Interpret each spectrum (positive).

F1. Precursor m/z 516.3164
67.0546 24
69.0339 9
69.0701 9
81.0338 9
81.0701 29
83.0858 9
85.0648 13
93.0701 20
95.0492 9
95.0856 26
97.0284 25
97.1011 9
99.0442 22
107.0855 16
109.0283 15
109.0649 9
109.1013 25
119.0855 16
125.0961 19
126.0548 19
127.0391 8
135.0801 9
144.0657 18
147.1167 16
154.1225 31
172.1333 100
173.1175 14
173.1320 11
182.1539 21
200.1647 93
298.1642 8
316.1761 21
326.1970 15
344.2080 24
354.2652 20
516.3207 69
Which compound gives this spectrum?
Precursor loses C6H10O5 to 354.2652. Candidate ion formulas, none certain: C26H46NO9+ (100% of fragment height). If C26H46NO9+: fragment formulas: 354.2652 C20H36NO4+, 344.2080 C17H30NO6+, 326.1970 C17H28NO5+, 316.1761 C15H26NO6+, 298.1642 C15H24NO5+, 200.1647 C11H22NO2+, 182.1539 C11H20NO+, 173.1320 C13H17+, 173.1175 C9H17O3+, 172.1333 C9H18NO2+, 154.1225 C9H16NO+, 147.1167 C11H15+, 135.0801 C9H11O+, 127.0391 C6H7O3+, 119.0855 C9H11+, 109.1013 C8H13+, 109.0649 C7H9O+, 109.0283 C6H5O2+, 107.0855 C8H11+, 99.0442 C5H7O2+, 97.1011 C7H13+, 97.0284 C5H5O2+, 95.0856 C7H11+, 95.0492 C6H7O+, 93.0701 C7H9+, 85.0648 C5H9O+, 83.0858 C6H11+, 81.0701 C6H9+, 81.0338 C5H5O+, 69.0701 C5H9+, 69.0339 C4H5O+, 67.0546 C5H7+. Retention 4.8 min.

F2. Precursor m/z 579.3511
59.0496 9 C3H7O+
67.0546 20 C5H7+
79.0545 12 C6H7+
81.0702 29 C6H9+
83.0494 38 C5H7O+
91.0543 13 C7H7+
93.0701 11 C7H9+
95.0492 80 C6H7O+
95.0855 20 C7H11+
97.0648 11 C6H9O+
99.0443 24 C5H7O2+
107.0856 21 C8H11+
109.0647 26 C7H9O+
109.1014 9 C8H13+
117.0700 25 C9H9+
119.0855 12 C9H11+
121.0648 21 C8H9O+
123.0806 11
125.0963 22
131.0859 12 C10H11+
137.0963 10 C9H13O+
143.0856 100 C11H11+
144.0892 23
147.0805 26 C10H11O+
149.0967 8 C10H13O+
153.0912 11 C9H13O2+
155.0857 10 C12H11+
157.1014 23 C12H13+
159.1168 35 C12H15+
183.1173 25 C14H15+
201.1277 82 C14H17O+
202.1306 43
363.2173 8
437.2502 11
463.2667 26 C21H44KO8+
579.3529 90 C27H56KO10+ precursor
Annotation?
[M+K]+ of C27H56O10; a weak lead is PPG (9), CC(O)COC(C)COC(C)COC(C)COC(C)COC(C)COC(C)COC(C)COC(C)CO or something close to it. Another ion of the same compound would help confirm this. Retention 4.8 min.

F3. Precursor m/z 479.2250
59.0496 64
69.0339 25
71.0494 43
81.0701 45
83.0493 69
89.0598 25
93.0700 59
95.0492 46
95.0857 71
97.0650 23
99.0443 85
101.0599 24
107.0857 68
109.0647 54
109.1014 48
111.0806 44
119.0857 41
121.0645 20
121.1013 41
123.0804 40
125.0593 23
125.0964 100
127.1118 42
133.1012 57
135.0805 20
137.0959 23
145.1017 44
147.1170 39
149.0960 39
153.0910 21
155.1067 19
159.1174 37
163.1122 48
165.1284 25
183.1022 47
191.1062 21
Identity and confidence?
By mass alone: 163.1122 C11H15O+, 159.1174 C12H15+, 155.1067 C9H15O2+, 149.0960 C10H13O+, 147.1170 C11H15+, 145.1017 C11H13+, 137.0959 C9H13O+, 135.0805 C9H11O+, 133.1012 C10H13+, 127.1118 C8H15O+, 121.1013 C9H13+, 121.0645 C8H9O+, 119.0857 C9H11+, 111.0806 C7H11O+, 109.1014 C8H13+, 109.0647 C7H9O+, 107.0857 C8H11+, 101.0599 C5H9O2+, 99.0443 C5H7O2+, 97.0650 C6H9O+, 95.0857 C7H11+, 95.0492 C6H7O+, 93.0700 C7H9+, 89.0598 C4H9O2+, 83.0493 C5H7O+, 81.0701 C6H9+, 71.0494 C4H7O+, 69.0339 C4H5O+, 59.0496 C3H7O+. Candidate ion formulas, none certain: C23H36NaO9+ (100% of fragment height); C29H35O4S+ (100% of fragment height). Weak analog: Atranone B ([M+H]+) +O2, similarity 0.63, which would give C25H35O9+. Retention 4.8 min.

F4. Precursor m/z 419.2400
69.0340 2 C4H5O+
81.0700 5 C6H9+
85.0649 3 C5H9O+
93.0699 6 C7H9+
95.0492 5 C6H7O+
95.0857 6 C7H11+
99.0441 5 C5H7O2+
107.0855 7 C8H11+
109.0648 5 C7H9O+
109.1012 2 C8H13+
111.0807 6 C7H11O+
119.0857 5 C9H11+
121.0651 2 C8H9O+
121.1014 7 C9H13+
123.0421 2 C5H8NaO2+
123.0804 5
125.0598 2 C7H9O2+
125.0962 9
127.0759 2 C7H11O2+
133.1013 3 C10H13+
135.0801 2 C9H11O+
145.1010 2 C11H13+
147.1170 5 C11H15+
151.1117 3 C10H15O+
153.0918 2 C9H13O2+
159.1165 2 C12H15+
163.1123 2 C11H15O+
173.1324 2 C13H17+
175.1118 2 C12H15O+
183.1017 2 C10H15O3+
189.1275 2 C13H17O+
207.1379 2 C13H19O2+
361.2359 7 C20H34NaO4+ loss of C2H2O2
401.2286 2 C22H34NaO5+ loss of H2O
401.2738 3
419.2406 100 C22H36NaO6+ precursor
What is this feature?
C22H36NaO6+; most likely C22H36O6 as [M+Na]+. No structure assigned. Retention 4.8 min.
Possible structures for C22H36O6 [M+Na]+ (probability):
- 10-Hydroxy-18-methoxybetaenone, CCC(C)C1C(C)(O)C(=O)C2(O)CC(C)(O)CC(C)C2C1(C)C(=O)C=COC 0.07
- CCC1OC(=O)C(C)C(O)C(C)C2OC3(OC1(C)C=C3C)C(C)CC2(C)OC 0.06
- other 0.87

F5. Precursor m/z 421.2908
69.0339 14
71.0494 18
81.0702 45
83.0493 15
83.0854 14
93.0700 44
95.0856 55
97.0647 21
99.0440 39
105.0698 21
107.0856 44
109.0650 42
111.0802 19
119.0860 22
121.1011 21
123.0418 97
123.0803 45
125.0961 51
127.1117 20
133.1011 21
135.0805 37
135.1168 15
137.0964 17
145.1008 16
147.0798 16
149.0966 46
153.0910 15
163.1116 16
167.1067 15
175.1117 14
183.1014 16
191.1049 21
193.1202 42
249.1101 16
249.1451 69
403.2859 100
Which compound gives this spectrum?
By mass alone: 163.1116 C11H15O+, 149.0966 C10H13O+, 145.1008 C11H13+, 137.0964 C9H13O+, 135.1168 C10H15+, 135.0805 C9H11O+, 133.1011 C10H13+, 127.1117 C8H15O+, 121.1011 C9H13+, 119.0860 C9H11+, 111.0802 C7H11O+, 109.0650 C7H9O+, 107.0856 C8H11+, 105.0698 C8H9+, 99.0440 C5H7O2+, 97.0647 C6H9O+, 95.0856 C7H11+, 93.0700 C7H9+, 83.0854 C6H11+, 83.0493 C5H7O+, 81.0702 C6H9+, 71.0494 C4H7O+, 69.0339 C4H5O+. Retention 4.8 min.

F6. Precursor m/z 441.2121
55.0547 12 C4H7+
67.0545 11 C5H7+
71.0494 22 C4H7O+
79.0545 17 C6H7+
81.0701 27 C6H9+
83.0857 10 C6H11+
85.0649 11 C5H9O+
91.0542 20 C7H7+
93.0700 18 C7H9+
95.0493 68 C6H7O+
95.0855 21 C7H11+
97.0648 16 C6H9O+
99.0441 11 C5H7O2+
105.0700 15 C8H9+
107.0856 12 C8H11+
109.0650 15 C7H9O+
111.0806 11 C7H11O+
117.0699 100 C9H9+
119.0858 16 C9H11+
121.0651 19 C8H9O+
123.0804 14
125.0965 19
129.0697 12 C10H9+
131.0856 28 C10H11+
133.1013 11 C10H13+
135.0806 13 C9H11O+
141.0701 13 C11H9+
143.0857 90 C11H11+
145.1013 14 C11H13+
147.0808 12 C10H11O+
155.0857 14 C12H11+
157.1013 11 C12H13+
159.1167 25 C12H15+
168.0933 15 C13H12+•
183.1173 23 C14H15+
201.1272 56 C14H17O+
Identity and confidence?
C22H33O9+; most likely C22H32O9 as [M+H]+. No structure assigned. Retention 4.8 min.

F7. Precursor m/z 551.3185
59.0495 13 C3H7O+
81.0700 8 C6H9+
83.0494 7 C5H7O+
93.0698 6 C7H9+
95.0490 14 C6H7O+
95.0854 13 C7H11+
97.1012 7 C7H13+
99.0442 16 C5H7O2+
105.0699 7 C8H9+
107.0856 13 C8H11+
109.0648 14 C7H9O+
109.1012 8 C8H13+
123.0419 27 C5H8NaO2+
123.0804 8
125.0957 14
133.1010 8 C10H13+
149.0961 13 C10H13O+
151.0744 15
163.1124 7 C11H15O+
165.0898 8
184.0733 7
191.1043 18 C10H16NaO2+
193.1205 21 C10H18NaO2+
207.0995 12 C10H16NaO3+
225.1093 16 C10H18NaO4+
249.1461 15 C13H22NaO3+
251.1244 31 C12H20NaO4+
265.1409 6 C13H22NaO4+
291.1562 7 C15H24NaO4+
335.1825 100 C17H28NaO5+
336.1864 14
349.1995 16 C18H30NaO5+
377.1946 16 C19H30NaO6+
393.2246 15 C20H34NaO6+
435.2381 15
551.3195 56 C28H48NaO9+ precursor
Annotation?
Ion formula probably C28H48NaO9+. Retention 4.8 min.

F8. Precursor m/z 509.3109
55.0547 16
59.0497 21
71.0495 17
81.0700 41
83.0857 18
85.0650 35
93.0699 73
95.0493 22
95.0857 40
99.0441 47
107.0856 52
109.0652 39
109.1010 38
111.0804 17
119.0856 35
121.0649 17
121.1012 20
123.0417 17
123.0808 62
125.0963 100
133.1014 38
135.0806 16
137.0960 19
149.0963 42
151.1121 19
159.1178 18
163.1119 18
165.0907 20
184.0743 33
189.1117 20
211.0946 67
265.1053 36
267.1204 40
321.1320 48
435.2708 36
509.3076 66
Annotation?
By mass alone: 163.1119 C11H15O+, 151.1121 C10H15O+, 149.0963 C10H13O+, 137.0960 C9H13O+, 135.0806 C9H11O+, 133.1014 C10H13+, 121.1012 C9H13+, 121.0649 C8H9O+, 119.0856 C9H11+, 111.0804 C7H11O+, 109.1010 C8H13+, 109.0652 C7H9O+, 107.0856 C8H11+, 99.0441 C5H7O2+, 95.0857 C7H11+, 95.0493 C6H7O+, 93.0699 C7H9+, 85.0650 C5H9O+, 83.0857 C6H11+, 81.0700 C6H9+, 71.0495 C4H7O+, 59.0497 C3H7O+, 55.0547 C4H7+. Retention 4.8 min.

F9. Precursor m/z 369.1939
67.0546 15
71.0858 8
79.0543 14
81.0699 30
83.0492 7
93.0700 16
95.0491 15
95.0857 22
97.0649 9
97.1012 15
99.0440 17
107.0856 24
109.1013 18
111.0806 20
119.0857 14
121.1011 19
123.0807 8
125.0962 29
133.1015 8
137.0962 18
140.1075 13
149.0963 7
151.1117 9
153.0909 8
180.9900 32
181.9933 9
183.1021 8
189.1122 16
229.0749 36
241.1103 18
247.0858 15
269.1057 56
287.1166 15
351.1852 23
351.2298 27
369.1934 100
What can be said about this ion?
By mass alone: 151.1117 C10H15O+, 149.0963 C10H13O+, 140.1075 C8H14NO+, 137.0962 C9H13O+, 133.1015 C10H13+, 121.1011 C9H13+, 119.0857 C9H11+, 111.0806 C7H11O+, 109.1013 C8H13+, 107.0856 C8H11+, 99.0440 C5H7O2+, 97.1012 C7H13+, 97.0649 C6H9O+, 95.0857 C7H11+, 95.0491 C6H7O+, 93.0700 C7H9+, 83.0492 C5H7O+, 81.0699 C6H9+, 79.0543 C6H7+, 71.0858 C5H11+, 67.0546 C5H7+. Retention 4.8 min.

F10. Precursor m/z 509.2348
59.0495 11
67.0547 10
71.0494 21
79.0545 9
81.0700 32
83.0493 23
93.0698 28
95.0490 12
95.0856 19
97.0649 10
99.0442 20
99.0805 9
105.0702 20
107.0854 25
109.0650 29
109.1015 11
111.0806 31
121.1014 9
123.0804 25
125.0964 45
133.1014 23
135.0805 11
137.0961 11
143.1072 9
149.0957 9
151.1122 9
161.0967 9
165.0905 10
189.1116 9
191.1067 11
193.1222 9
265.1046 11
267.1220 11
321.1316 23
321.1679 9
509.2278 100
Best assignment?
By mass alone: 151.1122 C10H15O+, 143.1072 C8H15O2+, 137.0961 C9H13O+, 135.0805 C9H11O+, 133.1014 C10H13+, 121.1014 C9H13+, 111.0806 C7H11O+, 109.1015 C8H13+, 109.0650 C7H9O+, 107.0854 C8H11+, 105.0702 C8H9+, 99.0805 C6H11O+, 99.0442 C5H7O2+, 97.0649 C6H9O+, 95.0856 C7H11+, 95.0490 C6H7O+, 93.0698 C7H9+, 83.0493 C5H7O+, 81.0700 C6H9+, 79.0545 C6H7+, 71.0494 C4H7O+, 67.0547 C5H7+, 59.0495 C3H7O+. Candidate ion formulas, none certain: C24H38NaO10+ (100% of fragment height). Retention 4.8 min.

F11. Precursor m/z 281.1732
57.0702 5 C4H9+
67.0544 6 C5H7+
69.0701 5 C5H9+
71.0493 2 C4H7O+
71.0856 6 C5H11+
81.0702 11 C6H9+
83.0493 4 C5H7O+
85.0647 2 C5H9O+
93.0698 12 C7H9+
95.0490 2 C6H7O+
95.0855 11 C7H11+
97.0649 7 C6H9O+
99.0439 6 C5H7O2+
99.0805 8 C6H11O+
105.0699 2 C8H9+
107.0857 7 C8H11+
109.0645 6 C7H9O+
109.1012 6 C8H13+
111.0805 2 C7H11O+
119.0851 6 C9H11+
121.1009 6 C9H13+
122.0964 4
123.0807 7
125.0960 5
133.1013 4 C10H13+
135.1164 4 C10H15+
137.0960 11 C9H13O+
139.1120 9 C9H15O+
147.1164 2 C11H15+
149.0959 2 C10H13O+
151.1115 5 C10H15O+
165.0900 9
193.1585 4 C13H21O+ loss of CH5NaO3
263.1632 6
263.2007 4
281.1719 100 C14H26NaO4+ precursor
Which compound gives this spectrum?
C14H26NaO4+; most likely C14H26O4 as [M+Na]+. No structure assigned. Retention 4.8 min.
Possible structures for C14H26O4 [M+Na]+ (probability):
- Tetradecanedioic acid, O=C(O)CCCCCCCCCCCCC(=O)O 0.17
- other 0.83

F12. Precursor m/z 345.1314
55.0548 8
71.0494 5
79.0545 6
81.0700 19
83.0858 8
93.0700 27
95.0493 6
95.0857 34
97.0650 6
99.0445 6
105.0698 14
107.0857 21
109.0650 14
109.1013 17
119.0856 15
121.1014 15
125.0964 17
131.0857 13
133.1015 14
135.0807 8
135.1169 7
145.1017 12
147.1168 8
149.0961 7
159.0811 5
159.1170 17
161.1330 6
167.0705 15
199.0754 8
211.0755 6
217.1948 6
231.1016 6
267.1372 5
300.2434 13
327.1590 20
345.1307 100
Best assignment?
By mass alone: 161.1330 C12H17+, 159.1170 C12H15+, 149.0961 C10H13O+, 147.1168 C11H15+, 145.1017 C11H13+, 135.1169 C10H15+, 135.0807 C9H11O+, 133.1015 C10H13+, 131.0857 C10H11+, 121.1014 C9H13+, 119.0856 C9H11+, 109.1013 C8H13+, 109.0650 C7H9O+, 107.0857 C8H11+, 105.0698 C8H9+, 99.0445 C5H7O2+, 97.0650 C6H9O+, 95.0857 C7H11+, 95.0493 C6H7O+, 93.0700 C7H9+, 83.0858 C6H11+, 81.0700 C6H9+, 79.0545 C6H7+, 71.0494 C4H7O+, 55.0548 C4H7+. Retention 4.7 min.

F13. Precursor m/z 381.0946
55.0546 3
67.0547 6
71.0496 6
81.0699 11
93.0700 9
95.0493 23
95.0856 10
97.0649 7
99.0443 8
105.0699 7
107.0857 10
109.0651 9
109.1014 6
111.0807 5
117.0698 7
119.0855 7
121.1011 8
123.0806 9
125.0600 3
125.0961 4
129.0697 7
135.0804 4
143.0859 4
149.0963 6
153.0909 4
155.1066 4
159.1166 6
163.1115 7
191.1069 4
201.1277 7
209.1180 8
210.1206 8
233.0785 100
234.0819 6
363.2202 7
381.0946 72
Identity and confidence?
Candidate ion formulas, none certain: C14H22O10P+ (92% of fragment height); C19H18NaO7+ (92% of fragment height). If C14H22O10P+: fragments: 233.0785 C6H18O7P+, 209.1180 C12H17O3+, 201.1277 C14H17O+, 163.1115 C11H15O+, 159.1166 C12H15+, 149.0963 C10H13O+, 129.0697 C10H9+, 121.1011 C9H13+, 119.0855 C9H11+, 117.0698 C9H9+, 111.0807 C7H11O+, 109.1014 C8H13+, 109.0651 C7H9O+, 107.0857 C8H11+, 105.0699 C8H9+, 99.0443 C5H7O2+, 97.0649 C6H9O+, 95.0856 C7H11+, 95.0493 C6H7O+, 93.0700 C7H9+, 81.0699 C6H9+, 71.0496 C4H7O+, 67.0547 C5H7+. Retention 4.8 min.

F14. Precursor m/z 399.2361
55.0548 26 C4H7+
67.0546 56 C5H7+
69.0339 11 C4H5O+
69.0702 19 C5H9+
71.0495 15 C4H7O+
79.0545 11 C6H7+
81.0701 50 C6H9+
83.0857 93 C6H11+
93.0699 29 C7H9+
95.0490 7 C6H7O+
95.0855 32 C7H11+
97.0651 12 C6H9O+
97.1011 52 C7H13+
99.0442 14 C5H7O2+
107.0853 27 C8H11+
109.1012 100 C8H13+
111.0804 42 C7H11O+
119.0857 14 C9H11+
123.0804 11
123.1169 62 C9H15+
125.0962 53
129.0911 7 C7H13O2+
133.1013 36 C10H13+
135.0806 14 C9H11O+
151.1116 11 C10H15O+
153.0913 6 C9H13O2+
155.1069 7 C9H15O2+
157.0861 16 C8H13O3+
173.1174 13 C9H17O3+
175.0966 32 C8H15O4+
187.1334 25 C10H19O3+
189.1117 32 C9H17O4+
213.1113 7 C11H17O4+
227.1287 14 C12H19O4+
382.2603 6
399.2372 46 C21H35O7+ precursor
Annotation?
Ion formula probably C21H35O7+. This scan alone may not settle the call. Retention 4.8 min.

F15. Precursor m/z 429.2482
55.0547 11 C4H7+
67.0546 9 C5H7+
69.0338 6 C4H5O+
69.0702 12 C5H9+
79.0544 8 C6H7+
81.0701 16 C6H9+
83.0493 5 C5H7O+
83.0857 14 C6H11+
93.0700 12 C7H9+
95.0855 9 C7H11+
97.0648 7 C6H9O+
97.1012 39 C7H13+
99.0442 4
105.0699 4
107.0856 15 C8H11+
109.1012 4
111.1171 4
119.0858 3
121.1012 26 C9H13+
123.0805 5
125.0961 41
133.0648 100 C9H9O+
134.0681 6
135.0810 5 C9H11O+
139.1118 33 C9H15O+
149.0961 5 C10H13O+
153.0912 4
171.1018 4
183.1021 5 C10H15O3+
189.1123 23 C9H17O4+
203.1278 24 C10H19O4+
227.1280 10 C12H19O4+
241.1425 7
411.2392 6 C22H35O7+ loss of H2O
429.2421 20
Identity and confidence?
The ion is C22H37O8+. This scan alone may not settle the call. Retention 4.8 min.

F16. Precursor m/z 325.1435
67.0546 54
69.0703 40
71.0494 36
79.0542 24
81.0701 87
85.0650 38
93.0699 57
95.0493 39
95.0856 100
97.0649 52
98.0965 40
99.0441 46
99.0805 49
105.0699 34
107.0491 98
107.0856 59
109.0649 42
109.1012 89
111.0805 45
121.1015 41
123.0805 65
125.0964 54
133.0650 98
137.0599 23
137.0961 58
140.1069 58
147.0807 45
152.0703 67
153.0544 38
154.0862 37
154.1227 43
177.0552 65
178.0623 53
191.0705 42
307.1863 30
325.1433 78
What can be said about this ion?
By mass alone: 154.1227 C9H16NO+, 154.0862 C8H12NO2+, 153.0544 C8H9O3+, 152.0703 C8H10NO2+, 140.1069 C8H14NO+, 137.0961 C9H13O+, 121.1015 C9H13+, 111.0805 C7H11O+, 109.1012 C8H13+, 109.0649 C7H9O+, 107.0856 C8H11+, 107.0491 C7H7O+, 105.0699 C8H9+, 99.0805 C6H11O+, 99.0441 C5H7O2+, 98.0965 C6H12N+, 97.0649 C6H9O+, 95.0856 C7H11+, 95.0493 C6H7O+, 93.0699 C7H9+, 85.0650 C5H9O+, 81.0701 C6H9+, 79.0542 C6H7+, 71.0494 C4H7O+, 69.0703 C5H9+, 67.0546 C5H7+. Retention 4.8 min.

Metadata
Mass spectrometer: Q Exactive
Run type: blank
Method: C18 RP-UHPLC Q Exactive positive
Title: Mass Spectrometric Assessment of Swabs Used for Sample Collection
Tags: Swab, metabolomics, GNPS, feces
